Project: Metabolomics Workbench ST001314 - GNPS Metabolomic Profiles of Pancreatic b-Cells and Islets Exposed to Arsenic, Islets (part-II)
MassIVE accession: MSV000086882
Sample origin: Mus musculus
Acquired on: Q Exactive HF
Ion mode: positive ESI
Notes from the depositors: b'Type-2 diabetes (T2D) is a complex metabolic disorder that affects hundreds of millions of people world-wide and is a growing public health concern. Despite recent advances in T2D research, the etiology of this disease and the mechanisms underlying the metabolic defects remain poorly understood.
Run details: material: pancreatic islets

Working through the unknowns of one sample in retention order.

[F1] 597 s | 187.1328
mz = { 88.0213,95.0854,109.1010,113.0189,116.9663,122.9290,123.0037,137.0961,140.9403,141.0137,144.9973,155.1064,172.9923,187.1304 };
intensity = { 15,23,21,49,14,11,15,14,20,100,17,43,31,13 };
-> Mass differences fit CH4O to 155.1064. Assigned ions: 155.1064 C9H15O2+, 137.0961 C9H13O+, 109.1010 C8H13+, 95.0854 C7H11+. C10H19O3+; most likely C10H18O3 as [M+H]+. No structure assigned. Much of the strong signal is not assigned to this ion.

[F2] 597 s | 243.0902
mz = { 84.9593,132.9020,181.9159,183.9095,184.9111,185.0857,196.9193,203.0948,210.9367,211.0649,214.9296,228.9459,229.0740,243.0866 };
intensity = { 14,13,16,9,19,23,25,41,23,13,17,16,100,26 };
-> Mass differences fit CH4O to 211.0649. No formula scored well. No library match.

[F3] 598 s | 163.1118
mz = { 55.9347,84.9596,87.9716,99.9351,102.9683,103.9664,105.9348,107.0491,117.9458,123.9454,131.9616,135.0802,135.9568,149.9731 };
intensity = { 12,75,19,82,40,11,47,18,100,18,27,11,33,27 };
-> Likely inorganic or metal-containing ion. Confidence 0.80.

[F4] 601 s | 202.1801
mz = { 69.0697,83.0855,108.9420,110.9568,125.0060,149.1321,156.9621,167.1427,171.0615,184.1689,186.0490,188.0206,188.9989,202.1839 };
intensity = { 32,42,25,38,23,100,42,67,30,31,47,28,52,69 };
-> Mass differences fit H2O to 184.1689, H2O + NH3 to 167.1427. No formula scored well. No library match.

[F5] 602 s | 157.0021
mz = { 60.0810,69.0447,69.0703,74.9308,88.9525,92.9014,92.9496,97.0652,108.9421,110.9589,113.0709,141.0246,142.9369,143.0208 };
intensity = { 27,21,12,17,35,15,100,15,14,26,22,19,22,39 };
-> No formula scored well. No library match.

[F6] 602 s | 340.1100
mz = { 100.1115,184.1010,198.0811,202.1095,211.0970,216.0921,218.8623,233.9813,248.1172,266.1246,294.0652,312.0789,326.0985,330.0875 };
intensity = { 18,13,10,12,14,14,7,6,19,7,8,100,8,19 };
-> Mass differences fit C2H4 to 312.0789. No formula scored well. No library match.

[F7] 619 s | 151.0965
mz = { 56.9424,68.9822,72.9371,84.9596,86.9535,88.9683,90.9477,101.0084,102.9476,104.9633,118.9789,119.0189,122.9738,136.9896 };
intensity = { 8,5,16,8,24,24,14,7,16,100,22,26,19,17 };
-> Likely inorganic or metal-containing ion. Confidence 0.80.

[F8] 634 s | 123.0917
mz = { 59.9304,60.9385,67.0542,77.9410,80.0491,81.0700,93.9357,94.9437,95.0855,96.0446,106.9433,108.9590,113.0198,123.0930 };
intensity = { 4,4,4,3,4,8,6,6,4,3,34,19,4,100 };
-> Best ion formula, uncertain: C7H11N2+. The call may need more than this one scan.

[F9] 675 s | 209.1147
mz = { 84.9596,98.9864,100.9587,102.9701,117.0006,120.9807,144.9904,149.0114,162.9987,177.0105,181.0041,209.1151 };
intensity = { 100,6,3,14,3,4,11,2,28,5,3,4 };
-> Best ion formula, uncertain: C10H18NaO3+. The call may need more than this one scan. Much of the strong signal is not assigned to this ion.

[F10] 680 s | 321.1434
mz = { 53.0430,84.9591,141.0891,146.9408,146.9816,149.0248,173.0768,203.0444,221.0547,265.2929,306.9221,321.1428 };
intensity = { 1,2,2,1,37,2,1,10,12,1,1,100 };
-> Likely Bis(2-butoxyethyl) hydrogen phosphate, CCCCOCCOP(=O)(O)OCCOCCCC (C12H27O6P, [M+Na]+). Likely class: Organic phosphoric acids and derivatives. Confidence 0.82.
Structure candidates for C12H27O6P [M+Na]+, most likely first: Bis(2-butoxyethyl) hydrogen phosphate, CCCCOCCOP(=O)(O)OCCOCCCC 82%; none of these 18%

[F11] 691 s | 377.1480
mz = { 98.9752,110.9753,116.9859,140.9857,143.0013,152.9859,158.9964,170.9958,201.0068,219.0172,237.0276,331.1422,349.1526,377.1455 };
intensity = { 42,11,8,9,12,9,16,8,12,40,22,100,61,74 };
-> Probably not a sample metabolite as such: calcium adduct ion, CaC15H29O8+. Confidence 0.68.

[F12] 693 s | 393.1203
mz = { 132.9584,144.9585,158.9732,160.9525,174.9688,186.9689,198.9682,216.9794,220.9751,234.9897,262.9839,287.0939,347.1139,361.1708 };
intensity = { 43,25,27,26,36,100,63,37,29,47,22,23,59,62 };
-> Mass differences fit CH2O2 to 347.1139. No formula scored well. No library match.

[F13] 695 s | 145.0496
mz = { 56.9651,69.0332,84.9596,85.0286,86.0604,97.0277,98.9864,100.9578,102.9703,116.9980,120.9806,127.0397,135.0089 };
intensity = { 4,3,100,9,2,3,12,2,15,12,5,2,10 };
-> Best ion formula, uncertain: C6H9O4+. Much of the strong signal is not assigned to this ion.

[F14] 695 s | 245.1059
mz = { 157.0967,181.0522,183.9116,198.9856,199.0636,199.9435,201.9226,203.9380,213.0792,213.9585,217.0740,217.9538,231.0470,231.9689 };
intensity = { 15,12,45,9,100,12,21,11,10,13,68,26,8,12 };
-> Mass differences fit C2H4 to 217.0740, C2H6O to 199.0636. No formula scored well. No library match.

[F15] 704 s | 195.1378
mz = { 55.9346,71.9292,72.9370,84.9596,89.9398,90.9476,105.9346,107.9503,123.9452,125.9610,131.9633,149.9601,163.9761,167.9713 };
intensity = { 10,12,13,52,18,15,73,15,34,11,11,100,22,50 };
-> Composition C12H19O2+; not identified further. May be an in-source fragment. Much of the strong signal is not assigned to this ion.

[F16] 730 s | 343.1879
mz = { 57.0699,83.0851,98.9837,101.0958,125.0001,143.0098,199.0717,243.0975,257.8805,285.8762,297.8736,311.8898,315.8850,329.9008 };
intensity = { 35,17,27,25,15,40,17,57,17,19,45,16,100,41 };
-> Composition C14H32O7P+; not identified further.

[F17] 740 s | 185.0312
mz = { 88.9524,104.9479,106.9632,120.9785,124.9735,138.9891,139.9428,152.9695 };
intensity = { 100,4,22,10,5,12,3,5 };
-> Likely inorganic or metal-containing ion. Confidence 0.80.

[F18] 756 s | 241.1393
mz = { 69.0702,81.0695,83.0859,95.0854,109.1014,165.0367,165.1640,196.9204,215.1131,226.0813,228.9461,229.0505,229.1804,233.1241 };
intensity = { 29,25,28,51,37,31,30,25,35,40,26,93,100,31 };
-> No formula scored well. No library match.

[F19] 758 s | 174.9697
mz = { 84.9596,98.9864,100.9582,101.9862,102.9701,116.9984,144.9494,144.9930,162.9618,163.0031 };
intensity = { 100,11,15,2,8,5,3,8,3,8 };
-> Likely inorganic or metal-containing ion. Confidence 0.80.

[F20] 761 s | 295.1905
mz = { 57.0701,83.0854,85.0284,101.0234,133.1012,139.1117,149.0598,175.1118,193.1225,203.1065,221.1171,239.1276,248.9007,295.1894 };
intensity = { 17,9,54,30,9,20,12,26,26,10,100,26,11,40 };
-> Mass differences fit C4H8 to 239.1276. Fragment formulas: 239.1276 C13H19O4+, 221.1171 C13H17O3+, 193.1225 C12H17O2+, 175.1118 C12H15O+, 101.0234 C4H5O3+, 85.0284 C4H5O2+. C17H27O4+; most likely C17H26O4 as [M+H]+. No structure assigned. Confidence 0.86.

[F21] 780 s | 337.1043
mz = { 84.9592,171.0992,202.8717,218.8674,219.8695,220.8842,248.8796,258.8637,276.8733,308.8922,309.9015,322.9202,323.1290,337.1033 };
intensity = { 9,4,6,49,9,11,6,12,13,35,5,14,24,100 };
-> Best ion formula, uncertain: C15H22KO6+. Another ion of the same compound would help confirm this. Much of the strong signal is not assigned to this ion.

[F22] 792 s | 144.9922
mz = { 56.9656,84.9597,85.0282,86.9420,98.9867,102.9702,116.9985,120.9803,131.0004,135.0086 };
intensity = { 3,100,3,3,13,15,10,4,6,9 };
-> Likely inorganic or metal-containing ion. Confidence 0.80.

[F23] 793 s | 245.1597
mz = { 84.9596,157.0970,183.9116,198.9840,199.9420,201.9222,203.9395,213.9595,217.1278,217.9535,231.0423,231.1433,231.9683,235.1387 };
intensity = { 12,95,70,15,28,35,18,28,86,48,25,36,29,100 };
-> Mass differences fit C2H4 to 217.1278. No formula scored well. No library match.

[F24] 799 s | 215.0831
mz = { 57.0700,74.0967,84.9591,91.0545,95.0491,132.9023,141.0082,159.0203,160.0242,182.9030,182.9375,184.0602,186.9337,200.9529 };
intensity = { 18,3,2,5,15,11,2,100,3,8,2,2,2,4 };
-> Mass differences fit C4H8 to 159.0203. Best ion formula, uncertain: C10H16O3P+. The call may need more than this one scan. Confidence 0.65.

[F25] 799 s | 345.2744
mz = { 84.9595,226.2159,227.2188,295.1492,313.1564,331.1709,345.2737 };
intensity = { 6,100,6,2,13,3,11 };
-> Ranked ion formulas (unconfirmed): C18H37N2O4+ 0.34. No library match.

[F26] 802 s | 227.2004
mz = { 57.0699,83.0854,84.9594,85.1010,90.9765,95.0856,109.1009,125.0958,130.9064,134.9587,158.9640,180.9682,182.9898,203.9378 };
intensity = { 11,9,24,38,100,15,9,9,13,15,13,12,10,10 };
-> Main product ions: 95.0856 C7H11+, 85.1010 C6H13+. C14H27O2+; most likely C14H26O2 as [M+H]+. No structure assigned. Much of the strong signal is not assigned to this ion.

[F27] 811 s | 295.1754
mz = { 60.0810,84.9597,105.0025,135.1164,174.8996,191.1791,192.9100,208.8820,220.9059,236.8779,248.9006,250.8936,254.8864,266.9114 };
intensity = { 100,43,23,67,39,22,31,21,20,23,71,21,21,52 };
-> No formula scored well. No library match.

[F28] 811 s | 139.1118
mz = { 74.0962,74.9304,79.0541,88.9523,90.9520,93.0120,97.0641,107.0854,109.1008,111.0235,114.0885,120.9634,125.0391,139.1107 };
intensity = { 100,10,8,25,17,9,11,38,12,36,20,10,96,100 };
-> Mass differences fit CH2O to 109.1008, CH4O to 107.0854, C3H6 to 97.0641. Best ion formula, uncertain: C9H15O+.

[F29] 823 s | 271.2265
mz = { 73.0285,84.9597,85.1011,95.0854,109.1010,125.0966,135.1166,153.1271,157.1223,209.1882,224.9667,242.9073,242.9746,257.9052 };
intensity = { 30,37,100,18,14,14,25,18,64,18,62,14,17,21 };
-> C16H31O3+; most likely C16H30O3 as [M+H]+. No structure assigned. Confidence 0.82.
